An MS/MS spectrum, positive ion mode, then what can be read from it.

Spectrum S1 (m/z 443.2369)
251.2010 = 0.03 [C16H27O2+] / 323.1978 = 0.03 / 324.1978 = 0.02 / 383.2193 = 0.54 [C22H32NaO4+] / 384.2226 = 0.14 /
401.2275 = 0.05 [C22H34NaO5+] / 402.2312 = 0.02 / 425.2469 = 0.03 / 443.2404 = 1.00 [precursor]
Call: Tentative composition C24H36NaO6+. It comes off at 4.8 min.

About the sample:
Organism: Cyanobacteria
Acquired on: maXis
Preparation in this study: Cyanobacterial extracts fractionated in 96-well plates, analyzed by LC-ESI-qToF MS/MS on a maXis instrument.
Study design: A library of chromatographic fractions from cyanobacteria collections was profiled by LC-MS/MS for molecular networking and natural product discovery. Runs are plate-well fractions plus DMSO and solvent blanks; no treatment comparison is designed.
Method: LC-ESI-qToF MS/MS, maXis
Title: Cyanobacteria
